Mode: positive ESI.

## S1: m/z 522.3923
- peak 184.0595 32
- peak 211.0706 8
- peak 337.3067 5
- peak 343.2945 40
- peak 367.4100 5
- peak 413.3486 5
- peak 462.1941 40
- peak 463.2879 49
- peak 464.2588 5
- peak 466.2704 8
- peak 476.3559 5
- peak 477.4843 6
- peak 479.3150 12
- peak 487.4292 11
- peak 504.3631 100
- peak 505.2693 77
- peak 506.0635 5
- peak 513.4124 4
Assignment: Composition C27H57NO6P+; not identified further. This scan alone may not settle the call. Some main peaks are unassigned, so the spectrum may be mixed. RT 1477 s.

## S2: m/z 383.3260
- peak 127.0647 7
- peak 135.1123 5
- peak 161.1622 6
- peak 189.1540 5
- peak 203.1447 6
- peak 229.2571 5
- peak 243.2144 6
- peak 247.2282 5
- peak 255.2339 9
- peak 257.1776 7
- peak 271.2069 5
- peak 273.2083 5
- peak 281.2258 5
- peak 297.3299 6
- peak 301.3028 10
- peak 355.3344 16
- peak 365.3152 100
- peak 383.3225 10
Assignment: Precursor loses H2O to 365.3152. Low-mass fragments fit 135.1123 C5H15N2O2+. Candidate ion formulas, none certain: C22H43N2O3+ 0.84. If right, neutral C22H42N2O3, [M+H]+. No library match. RT 1480 s.

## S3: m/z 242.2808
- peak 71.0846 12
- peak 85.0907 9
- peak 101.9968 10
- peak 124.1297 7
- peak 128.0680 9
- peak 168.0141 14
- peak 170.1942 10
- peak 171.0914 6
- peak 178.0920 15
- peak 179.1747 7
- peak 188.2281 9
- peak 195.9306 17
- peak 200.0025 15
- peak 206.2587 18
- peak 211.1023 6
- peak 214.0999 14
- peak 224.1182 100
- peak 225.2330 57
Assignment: Precursor loses 2 H2O to 206.2587. No formula scored well. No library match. RT 1538 s.

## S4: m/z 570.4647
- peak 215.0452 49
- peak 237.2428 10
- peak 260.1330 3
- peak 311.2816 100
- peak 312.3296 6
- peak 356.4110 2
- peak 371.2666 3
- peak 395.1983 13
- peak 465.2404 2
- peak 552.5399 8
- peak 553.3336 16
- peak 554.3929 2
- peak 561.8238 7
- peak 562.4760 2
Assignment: Candidate ion formulas, none certain: C31H66NNaO4P+ 0.14. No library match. RT 1546 s.

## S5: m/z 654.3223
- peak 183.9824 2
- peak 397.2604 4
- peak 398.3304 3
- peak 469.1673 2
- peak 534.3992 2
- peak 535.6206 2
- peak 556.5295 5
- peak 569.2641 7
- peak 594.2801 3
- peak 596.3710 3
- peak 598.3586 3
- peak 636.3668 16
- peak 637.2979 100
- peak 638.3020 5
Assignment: Precursor loses NH3 to 637.2979. Candidate ion formulas, none certain: C31H48N3O12+ 0.16. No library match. RT 1577 s.

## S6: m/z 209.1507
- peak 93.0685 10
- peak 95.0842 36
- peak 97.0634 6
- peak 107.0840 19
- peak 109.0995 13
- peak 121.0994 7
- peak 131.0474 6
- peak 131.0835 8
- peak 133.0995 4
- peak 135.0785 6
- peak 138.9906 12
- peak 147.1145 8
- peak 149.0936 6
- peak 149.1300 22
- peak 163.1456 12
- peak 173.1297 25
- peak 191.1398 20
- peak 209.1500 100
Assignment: Precursor loses H2O to 191.1398, 2 H2O to 173.1297, CH2O2 to 163.1456, C2H4O2 to 149.1300. No formula scored well. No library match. RT 1624 s.

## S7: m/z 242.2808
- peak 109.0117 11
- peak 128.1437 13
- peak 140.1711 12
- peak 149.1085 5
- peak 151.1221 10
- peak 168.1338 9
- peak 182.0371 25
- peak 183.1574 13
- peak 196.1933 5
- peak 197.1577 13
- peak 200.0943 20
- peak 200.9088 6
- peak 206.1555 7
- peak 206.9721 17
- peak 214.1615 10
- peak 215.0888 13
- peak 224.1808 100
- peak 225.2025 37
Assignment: No formula scored well. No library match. RT 1662 s.

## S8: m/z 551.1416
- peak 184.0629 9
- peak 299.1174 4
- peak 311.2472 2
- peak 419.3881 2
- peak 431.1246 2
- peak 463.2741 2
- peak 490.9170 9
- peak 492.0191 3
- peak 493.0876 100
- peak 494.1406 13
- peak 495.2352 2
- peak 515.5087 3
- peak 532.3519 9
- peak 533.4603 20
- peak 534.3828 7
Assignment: Candidate ion formulas, none certain: C26H23N4O10+ 0.09. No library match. RT 1678 s.

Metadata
Sample origin: Homo sapiens
Mass spectrometer: LTQ Orbitrap Velos
Treatment: pandemic H1N1 influenza virus (Cal04)
Material: cultured lung cells, lipid extract
Time: 48 h
Strain: Calu-3
Extract: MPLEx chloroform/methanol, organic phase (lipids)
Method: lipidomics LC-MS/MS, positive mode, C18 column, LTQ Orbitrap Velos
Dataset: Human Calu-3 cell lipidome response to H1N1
Keywords: omics, lipidomics, H7N9
